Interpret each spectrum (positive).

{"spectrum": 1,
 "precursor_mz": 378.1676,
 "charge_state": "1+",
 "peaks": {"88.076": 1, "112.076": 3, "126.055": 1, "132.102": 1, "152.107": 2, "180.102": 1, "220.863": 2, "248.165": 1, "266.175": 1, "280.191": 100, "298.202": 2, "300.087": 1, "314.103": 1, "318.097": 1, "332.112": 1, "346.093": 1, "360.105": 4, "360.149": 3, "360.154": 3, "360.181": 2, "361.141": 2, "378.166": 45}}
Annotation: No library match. Candidate ion formulas, none certain: C16H29NO7P+ (score 0.48, explains 64%). Neutral losses: H3PO4 to 280.191. RT = 539 s

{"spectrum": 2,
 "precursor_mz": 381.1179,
 "peaks": {"105.070": [29, "C8H9+"], "201.091": [40, "C13H13O2+"], "213.091": [30, "C14H13O2+"], "215.107": [33, "C14H15O2+"], "229.086": [43, "C14H13O3+"], "243.101": [33, "C15H15O3+"], "257.081": [30, "C15H13O4+"], "271.096": [51, "C16H15O4+"], "273.111": [38, "C16H17O4+"], "275.091": [29, "C15H15O5+"], "289.105": 40, "299.091": [35, "C17H15O5+"], "317.101": 76, "317.137": 49, "321.145": 32, "335.109": 68, "345.095": 57, "345.133": 31, "349.105": 59, "349.141": 48, "363.109": [100, "C18H19O8+"], "363.153": 73}}
Annotation: C18H21O9+; most likely C18H20O9 as [M+H]+. No structure assigned. RT = 538 s

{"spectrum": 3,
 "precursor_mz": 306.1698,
 "peaks": {"96.081": [4, "C6H10N+"], "99.044": [1, "C5H7O2+"], "136.062": 11, "158.081": [5, "C7H12NO3+"], "177.091": [1, "C11H13O2+"], "205.086": [2, "C12H13O3+"], "206.081": [3, "C11H12NO3+"], "217.071": 3, "228.138": [3, "C15H18NO+"], "232.096": [2, "C13H14NO3+"], "242.117": [1, "C15H16NO2+"], "244.154": 2, "246.112": [6, "C14H16NO3+"], "256.134": [4, "C16H18NO2+"], "260.164": [2, "C16H22NO2+"], "274.107": 10, "274.143": [11, "C16H20NO3+"], "278.138": [2, "C15H20NO4+"], "288.084": 3, "288.122": 7, "288.160": [10, "C17H22NO3+"], "306.169": [100, "precursor"]}}
Annotation: C17H24NO4+; most likely C17H23NO4 as [M+H]+. No structure assigned. RT = 535 s.
Ranked candidates for C17H23NO4 [M+H]+: 13% COC1CC=C2CCN3CCCC4(O)COC(=O)C=C4C23C1; 87% none of these

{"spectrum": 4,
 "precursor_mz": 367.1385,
 "peaks": {"215.070": [22, "C13H11O3+"], "215.107": [26, "C14H15O2+"], "229.086": [23, "C14H13O3+"], "231.102": [23, "C14H15O3+"], "243.102": [22, "C15H15O3+"], "257.081": [21, "C15H13O4+"], "257.117": [32, "C16H17O3+"], "259.096": [20, "C15H15O4+"], "275.090": 31, "275.128": [20, "C16H19O4+"], "285.112": [35, "C17H17O4+"], "303.085": 40, "303.121": 46, "317.117": 24, "321.095": 39, "321.133": [22, "C17H21O6+"], "331.081": 23, "331.118": [28, "C18H19O6+"], "335.125": 54, "349.091": 41, "349.139": 100, "350.123": 22}}
Annotation: C18H23O8+; most likely C18H22O8 as [M+H]+. No structure assigned. RT = 533 s.
Ranked candidates for C18H22O8 [M+H]+: 6% CC(O)C1OC(=O)CC2=C1C(O)C1OC(=O)C3(C)C(O)C4OC4C2(C)C13; 5% CC(O)c1oc(=O)cc2c1CC1OC(=O)C3(C)C(O)C(O)C(O)C2(C)C13 (in silico); 89% none of these

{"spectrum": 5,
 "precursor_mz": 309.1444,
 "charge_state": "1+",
 "peaks": {"120.081": [9, "C8H10N+"], "147.081": [5, "C10H11O+"], "166.086": [7, "C9H12NO2+"], "175.075": [8, "C11H11O2+"], "189.091": [10, "C12H13O2+"], "203.071": [6, "C12H11O3+"], "203.107": [7, "C13H15O2+"], "216.008": 8, "217.087": [9, "C13H13O3+"], "245.081": [8, "C14H13O4+"], "245.118": 9, "246.114": [6, "C14H16NO3+"], "249.124": [8, "C13H17N2O3+"], "263.090": 9, "263.141": 9, "273.113": 6, "277.084": 5, "277.118": [16, "C14H17N2O4+"], "291.099": 10, "291.137": 24, "292.118": [11, "C15H18NO5+"], "309.146": [100, "precursor"]}}
Annotation: Ion formula probably C15H21N2O5+. RT = 540 s

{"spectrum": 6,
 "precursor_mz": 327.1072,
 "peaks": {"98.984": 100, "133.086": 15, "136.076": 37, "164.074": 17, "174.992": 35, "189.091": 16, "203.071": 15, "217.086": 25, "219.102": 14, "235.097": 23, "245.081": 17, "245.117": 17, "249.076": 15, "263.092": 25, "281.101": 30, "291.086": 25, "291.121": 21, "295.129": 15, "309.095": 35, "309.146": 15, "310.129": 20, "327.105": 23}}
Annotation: C15H19O8+; most likely C15H18O8 as [M+H]+. No structure assigned. RT = 540 s

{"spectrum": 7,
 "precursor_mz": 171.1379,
 "peaks": {"69.070": [61, "C5H9+"], "83.086": [35, "C6H11+"], "93.070": [27, "C7H9+"], "95.049": 100, "95.086": [16, "C7H11+"], "97.029": 70, "97.065": [21, "C6H9O+"], "107.086": [45, "C8H11+"], "109.101": [17, "C8H13+"], "111.044": 48, "111.081": [38, "C7H11O+"], "125.060": 18, "125.096": [71, "C8H13O+"], "125.133": [28, "C9H17+"], "135.080": 19, "135.117": [28, "C10H15+"], "139.039": 32, "153.055": 16, "153.091": 93, "153.128": [29, "C10H17O+"], "157.050": 46, "171.138": [33, "precursor"]}}
Annotation: C10H19O2+; most likely C10H18O2 as [M+H]+. No structure assigned. RT = 539 s

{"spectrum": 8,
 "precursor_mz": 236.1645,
 "peaks": {"96.081": [1, "C6H10N+"], "101.060": [1, "C5H9O2+"], "105.070": [2, "C8H9+"], "114.091": [2, "C6H12NO+"], "146.060": 1, "152.107": [1, "C9H14NO+"], "159.065": 3, "164.107": [1, "C10H14NO+"], "174.055": 1, "176.071": 2, "176.107": [1, "C11H14NO+"], "176.143": [1, "C12H18N+"], "190.087": 1, "190.123": [2, "C12H16NO+"], "204.066": 1, "204.102": 3, "208.097": 1, "208.170": [1, "C13H22NO+"], "218.081": 4, "218.118": 2, "218.154": [15, "C14H20NO+"], "236.164": [100, "precursor"]}}
Annotation: Ion formula probably C14H22NO2+. The call may need more than this one scan. RT = 539 s

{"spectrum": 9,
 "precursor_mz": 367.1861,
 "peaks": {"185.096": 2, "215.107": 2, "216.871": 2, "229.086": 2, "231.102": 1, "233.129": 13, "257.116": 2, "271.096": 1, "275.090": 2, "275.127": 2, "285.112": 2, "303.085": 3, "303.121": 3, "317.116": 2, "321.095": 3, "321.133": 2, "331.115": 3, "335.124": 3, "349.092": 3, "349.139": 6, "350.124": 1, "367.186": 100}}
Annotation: Ion formula probably C18H27N2O6+. This ion alone may not settle the call. RT = 536 s

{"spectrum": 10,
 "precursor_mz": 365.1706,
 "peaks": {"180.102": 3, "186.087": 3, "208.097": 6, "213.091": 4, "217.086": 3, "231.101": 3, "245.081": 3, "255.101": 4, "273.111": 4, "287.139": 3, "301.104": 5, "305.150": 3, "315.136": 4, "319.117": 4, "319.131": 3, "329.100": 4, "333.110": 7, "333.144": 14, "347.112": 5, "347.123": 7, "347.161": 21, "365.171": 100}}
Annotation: C18H25N2O6+; most likely C18H24N2O6 as [M+H]+. No structure assigned. RT = 534 s

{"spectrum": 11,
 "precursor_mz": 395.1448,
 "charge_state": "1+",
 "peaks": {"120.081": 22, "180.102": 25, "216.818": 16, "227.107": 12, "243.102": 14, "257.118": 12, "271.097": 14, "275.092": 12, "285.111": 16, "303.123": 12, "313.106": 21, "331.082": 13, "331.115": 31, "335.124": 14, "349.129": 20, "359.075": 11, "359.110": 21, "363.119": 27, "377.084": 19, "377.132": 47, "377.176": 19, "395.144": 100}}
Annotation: Likely metal adduct ion. RT = 540 s

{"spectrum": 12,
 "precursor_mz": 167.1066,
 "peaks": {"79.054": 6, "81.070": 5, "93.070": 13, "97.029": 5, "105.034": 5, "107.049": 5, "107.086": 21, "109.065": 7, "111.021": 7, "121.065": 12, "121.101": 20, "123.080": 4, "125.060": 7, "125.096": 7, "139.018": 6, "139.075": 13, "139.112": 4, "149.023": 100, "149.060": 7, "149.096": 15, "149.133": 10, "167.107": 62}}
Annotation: Composition C10H15O2+; not identified further. Possibly formed in the source. RT = 541 s

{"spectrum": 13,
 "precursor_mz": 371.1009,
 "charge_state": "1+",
 "peaks": {"73.047": 16, "91.057": [97, "C4H11S+"], "147.066": 4, "167.056": 7, "233.081": 4, "247.061": 3, "247.097": 3, "268.979": 12, "275.091": 3, "285.010": 100, "289.107": [5, "C14H19F2O2S+"], "299.062": 16, "303.020": 19, "307.082": 5, "307.117": 5, "317.102": 3, "325.092": 5, "325.128": 3, "335.112": 7, "353.087": 5, "353.123": 4, "355.070": [87, "C14H15F3N2NaO2S+"]}}
Annotation: Ion formula probably C15H19F3N2NaO2S+. RT = 536 s

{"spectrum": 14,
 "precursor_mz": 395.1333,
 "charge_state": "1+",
 "peaks": {"201.091": [22, "C13H13O2+"], "229.086": [28, "C14H13O3+"], "243.102": [27, "C15H15O3+"], "257.117": [28, "C16H17O3+"], "269.118": [25, "C17H17O3+"], "271.096": [26, "C16H15O4+"], "275.091": [22, "C15H15O5+"], "285.112": [37, "C17H17O4+"], "303.123": [27, "C17H19O5+"], "313.107": [36, "C18H17O5+"], "331.082": [24, "C17H15O7+"], "331.115": 61, "335.123": 29, "345.107": 23, "349.089": 32, "349.129": [39, "C18H21O7+"], "359.076": 22, "359.114": [38, "C19H19O7+"], "363.119": 49, "377.087": 31, "377.130": 100, "377.172": 47}}
Annotation: C19H23O9+; most likely C19H22O9 as [M+H]+. No structure assigned. RT = 534 s

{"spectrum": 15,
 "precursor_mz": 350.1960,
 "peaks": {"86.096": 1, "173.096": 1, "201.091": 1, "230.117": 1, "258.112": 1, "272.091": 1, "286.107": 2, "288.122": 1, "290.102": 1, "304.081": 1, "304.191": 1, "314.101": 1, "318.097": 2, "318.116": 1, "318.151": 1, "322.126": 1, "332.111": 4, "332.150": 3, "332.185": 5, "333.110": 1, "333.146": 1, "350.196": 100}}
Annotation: Ion formula probably C19H28NO5+. RT = 533 s

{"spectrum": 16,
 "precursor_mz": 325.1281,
 "peaks": {"173.096": [38, "C12H13O+"], "191.107": [38, "C12H15O2+"], "201.091": [43, "C13H13O2+"], "205.086": [32, "C12H13O3+"], "215.107": [37, "C14H15O2+"], "219.102": [43, "C13H15O3+"], "233.118": [32, "C14H17O3+"], "247.096": 35, "247.107": 36, "261.111": [77, "C15H17O4+"], "262.108": 33, "275.103": 42, "279.086": [51, "C14H15O6+"], "279.123": [43, "C15H19O5+"], "279.138": 37, "280.118": 62, "289.106": 58, "293.113": 100, "307.079": 49, "307.116": 51, "307.130": 93, "308.113": 63}}
Annotation: Ion formula probably C16H21O7+. The call may need more than this one scan. RT = 541 s

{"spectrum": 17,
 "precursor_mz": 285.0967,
 "peaks": {"117.055": [100, "C5H9O3+"], "118.058": 82, "147.081": [20, "C10H11O+"], "151.075": [33, "C9H11O2+"], "163.075": [23, "C10H11O2+"], "165.055": [49, "C9H9O3+"], "175.075": [25, "C11H11O2+"], "177.091": [24, "C11H13O2+"], "179.070": [26, "C10H11O3+"], "193.086": [36, "C11H13O3+"], "207.066": [35, "C11H11O4+"], "221.081": [49, "C12H13O4+"], "221.117": 21, "225.076": [20, "C11H13O5+"], "239.092": [93, "C12H15O5+"], "239.985": 46, "249.113": 30, "267.087": [47, "C13H15O6+"], "268.118": 29, "268.147": 66, "268.978": 82, "285.098": [99, "precursor"]}}
Annotation: C13H17O7+; most likely C13H16O7 as [M+H]+. No structure assigned. RT = 533 s

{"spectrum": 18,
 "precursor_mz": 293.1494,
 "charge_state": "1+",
 "peaks": {"101.060": [4, "C5H9O2+"], "161.096": [3, "C11H13O+"], "187.075": [5, "C12H11O2+"], "189.090": [3, "C12H13O2+"], "201.090": [4, "C13H13O2+"], "205.085": [4, "C12H13O3+"], "219.101": [3, "C13H15O3+"], "229.086": [4, "C14H13O3+"], "233.080": 3, "233.092": [4, "C12H13N2O3+"], "233.128": [3, "C13H17N2O2+"], "247.095": 9, "247.108": [4, "C13H15N2O3+"], "248.091": 3, "248.128": [4, "C14H18NO3+"], "261.088": 6, "261.123": [8, "C14H17N2O3+"], "275.090": 4, "275.104": 11, "275.140": [11, "C15H19N2O3+"], "276.123": [5, "C15H18NO4+"], "293.149": [100, "precursor"]}}
Annotation: Composition C15H21N2O4+; not identified further. RT = 532 s

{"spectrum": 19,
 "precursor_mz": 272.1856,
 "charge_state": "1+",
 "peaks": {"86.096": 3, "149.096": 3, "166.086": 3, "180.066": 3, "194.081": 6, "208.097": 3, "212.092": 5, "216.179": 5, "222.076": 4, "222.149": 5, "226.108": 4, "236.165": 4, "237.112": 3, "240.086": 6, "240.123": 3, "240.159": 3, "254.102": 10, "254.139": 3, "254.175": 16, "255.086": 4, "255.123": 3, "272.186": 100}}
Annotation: Ion formula probably C14H26NO4+. This scan alone may not settle the call. RT = 539 s

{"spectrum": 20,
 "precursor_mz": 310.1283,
 "peaks": {"190.086": [4, "C11H12NO2+"], "204.102": [4, "C12H14NO2+"], "218.081": [6, "C12H12NO3+"], "232.060": [5, "C12H10NO4+"], "232.096": [10, "C13H14NO3+"], "246.076": [7, "C13H12NO4+"], "246.112": [6, "C14H16NO3+"], "248.092": [4, "C13H14NO4+"], "250.106": 8, "260.056": 4, "260.091": [6, "C14H14NO4+"], "264.086": [5, "C13H14NO5+"], "264.122": [11, "C14H18NO4+"], "274.107": [4, "C15H16NO4+"], "278.066": 6, "278.102": [43, "C14H16NO5+"], "292.081": 23, "292.117": 30, "292.153": 9, "292.190": 5, "293.149": 4, "310.128": [100, "precursor"]}}
Annotation: C15H20NO6+; most likely C15H19NO6 as [M+H]+. No structure assigned. RT = 535 s

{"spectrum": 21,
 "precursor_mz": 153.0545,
 "peaks": {"65.039": [7, "C5H5+"], "69.070": [8, "C5H9+"], "79.054": [8, "C6H7+"], "81.070": [8, "C6H9+"], "93.034": [12, "C6H5O+"], "93.070": 25, "95.049": [100, "C6H7O+"], "95.086": 11, "97.008": 12, "97.028": [9, "C5H5O2+"], "97.065": [19, "C6H9O+"], "107.086": 33, "109.101": 23, "111.044": [76, "C6H7O2+"], "111.080": 15, "121.028": [15, "C7H5O2+"], "125.003": 11, "125.060": [67, "C7H9O2+"], "125.096": 12, "135.080": 16, "135.117": 25, "153.055": [74, "precursor"]}}
Annotation: C8H9O3+; most likely C8H8O3 as [M+H]+. No structure assigned. RT = 536 s

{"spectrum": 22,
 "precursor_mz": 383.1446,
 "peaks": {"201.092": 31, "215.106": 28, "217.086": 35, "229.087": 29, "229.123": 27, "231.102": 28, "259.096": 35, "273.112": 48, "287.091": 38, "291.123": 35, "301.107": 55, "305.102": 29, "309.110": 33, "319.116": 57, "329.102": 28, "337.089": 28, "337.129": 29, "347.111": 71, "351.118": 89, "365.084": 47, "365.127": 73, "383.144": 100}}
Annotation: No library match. Formula: undetermined. Neutral losses: CH4O to 351.118. RT = 541 s

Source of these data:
Source given for the study: environmental samples
Run details: material: algae extract 15% in marine DOM; extract: PPL solid-phase extraction; method: laboratory 24
Study: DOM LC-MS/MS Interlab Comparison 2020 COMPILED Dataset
